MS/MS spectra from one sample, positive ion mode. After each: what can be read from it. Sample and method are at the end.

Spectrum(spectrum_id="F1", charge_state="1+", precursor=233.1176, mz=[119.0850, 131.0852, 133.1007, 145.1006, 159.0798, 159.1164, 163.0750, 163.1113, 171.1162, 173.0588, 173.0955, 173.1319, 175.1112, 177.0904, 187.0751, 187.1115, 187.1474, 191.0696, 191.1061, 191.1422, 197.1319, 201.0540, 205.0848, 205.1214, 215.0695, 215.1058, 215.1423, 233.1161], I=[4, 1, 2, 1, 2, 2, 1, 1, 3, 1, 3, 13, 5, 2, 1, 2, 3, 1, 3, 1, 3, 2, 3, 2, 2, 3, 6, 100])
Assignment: Precursor loses H2O to 215.1058, C2H2O to 191.1061, CH2O2 to 187.1115, C2H4O2 to 173.0955. Small ions: 173.1319 C13H17+, 171.1162 C13H15+, 163.1113 C11H15O+, 159.1164 C12H15+, 145.1006 C11H13+, 133.1007 C10H13+, 131.0852 C10H11+, 119.0850 C9H11+. No formula scored well. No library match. It comes off at 6.2 min.

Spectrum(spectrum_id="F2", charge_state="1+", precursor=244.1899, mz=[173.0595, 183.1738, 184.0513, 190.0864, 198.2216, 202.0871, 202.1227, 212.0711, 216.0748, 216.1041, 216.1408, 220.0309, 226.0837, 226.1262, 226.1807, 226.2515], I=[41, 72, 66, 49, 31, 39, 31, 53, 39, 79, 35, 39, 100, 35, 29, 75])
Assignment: Ion formula probably C13H26NO3+. A better scan would help confirm this. It comes off at 6.4 min.

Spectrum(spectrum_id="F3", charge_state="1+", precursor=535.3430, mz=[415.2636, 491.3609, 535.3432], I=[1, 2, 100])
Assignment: Ion formula probably C25H52NaO10+. This ion alone may not settle the call. It comes off at 6.7 min.

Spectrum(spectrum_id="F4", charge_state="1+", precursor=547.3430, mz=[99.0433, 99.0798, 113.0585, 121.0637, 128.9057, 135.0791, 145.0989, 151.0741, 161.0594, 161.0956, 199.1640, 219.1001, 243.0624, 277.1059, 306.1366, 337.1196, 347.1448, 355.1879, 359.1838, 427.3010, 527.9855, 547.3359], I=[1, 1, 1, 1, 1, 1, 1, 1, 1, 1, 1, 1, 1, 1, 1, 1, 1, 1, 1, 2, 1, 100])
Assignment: Small ions: 99.0798 C6H11O+, 99.0433 C5H7O2+. No formula scored well. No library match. It comes off at 7.5 min.

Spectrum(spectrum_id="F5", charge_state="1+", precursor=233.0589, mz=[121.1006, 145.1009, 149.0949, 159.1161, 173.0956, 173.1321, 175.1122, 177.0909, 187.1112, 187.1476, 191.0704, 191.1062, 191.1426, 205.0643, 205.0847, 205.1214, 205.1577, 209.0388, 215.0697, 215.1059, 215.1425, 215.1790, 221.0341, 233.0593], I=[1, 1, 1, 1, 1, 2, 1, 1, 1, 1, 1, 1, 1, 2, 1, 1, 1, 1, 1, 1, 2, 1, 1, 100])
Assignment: Precursor loses CO to 205.0643. Small ions: 121.1006 C9H13+. No formula scored well. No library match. It comes off at 8.6 min.

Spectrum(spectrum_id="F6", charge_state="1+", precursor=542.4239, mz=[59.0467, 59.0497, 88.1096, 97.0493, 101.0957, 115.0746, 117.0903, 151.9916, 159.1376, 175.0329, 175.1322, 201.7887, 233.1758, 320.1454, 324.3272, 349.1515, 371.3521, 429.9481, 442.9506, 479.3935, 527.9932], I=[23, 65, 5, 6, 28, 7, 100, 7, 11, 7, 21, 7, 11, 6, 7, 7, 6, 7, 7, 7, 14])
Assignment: C27H60NO9+; most likely C27H56O9 as [M+NH4]+. No structure assigned. Class: Organooxygen compounds. A better scan would help confirm this. (p = 0.91). It comes off at 9.3 min.
Chance of each structure for C27H56O9 [M+NH4]+: 0.19 CCCOC(C)COC(C)COC(C)COC(C)COC(C)COC(C)COC(C)COC(C)CO | 0.14 CC(O)COC(C)COC(C)COC(C)COC(C)COC(C)COC(C)COC(C)COC(C)C (in silico) | 0.67 not listed
Assigned peaks: 233.1758 C15H23NO+• | 175.1322 C9H19O3+ | 159.1376 C9H19O2+ | 117.0903 C6H13O2+ | 115.0746 C6H11O2+ | 101.0957 C6H13O+ | 59.0497 C3H7O+

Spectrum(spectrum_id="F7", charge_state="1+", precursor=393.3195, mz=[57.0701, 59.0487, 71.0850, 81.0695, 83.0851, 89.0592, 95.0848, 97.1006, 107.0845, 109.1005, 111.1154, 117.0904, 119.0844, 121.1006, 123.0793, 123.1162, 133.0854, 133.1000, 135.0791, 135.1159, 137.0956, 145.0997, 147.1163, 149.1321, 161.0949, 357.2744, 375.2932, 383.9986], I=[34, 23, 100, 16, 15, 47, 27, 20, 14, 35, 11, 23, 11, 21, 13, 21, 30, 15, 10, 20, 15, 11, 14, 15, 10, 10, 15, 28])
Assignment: C21H45O6+; most likely C21H44O6 as [M+H]+. No structure assigned. (p = 0.75). It comes off at 9.8 min.
Assigned peaks: 161.0949 C11H13O+ | 149.1321 C11H17+ | 147.1163 C11H15+ | 145.0997 C11H13+ | 137.0956 C9H13O+ | 135.1159 C10H15+ | 135.0791 C9H11O+ | 133.1000 C10H13+ | 123.1162 C9H15+ | 123.0793 C8H11O+ | 121.1006 C9H13+ | 119.0844 C9H11+ | 117.0904 C6H13O2+ | 111.1154 C8H15+ | 109.1005 C8H13+ | 107.0845 C8H11+ | 97.1006 C7H13+ | 95.0848 C7H11+ | 83.0851 C6H11+ | 81.0695 C6H9+ | 71.0850 C5H11+ | 59.0487 C3H7O+ | 57.0701 C4H9+

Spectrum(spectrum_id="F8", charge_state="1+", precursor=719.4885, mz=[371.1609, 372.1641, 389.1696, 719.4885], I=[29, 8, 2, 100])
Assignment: No formula scored well. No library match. It comes off at 10.0 min.

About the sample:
Source given for the study: environmental samples
MS platform: LTQ Orbitrap Elite
Run details: material: aerosol; site: Border Field; setting: coastal air; latitude and longitude as deposited: 32.54 N, 117.12 W; method: LC-MS/MS positive mode, LTQ Orbitrap Elite
Dataset: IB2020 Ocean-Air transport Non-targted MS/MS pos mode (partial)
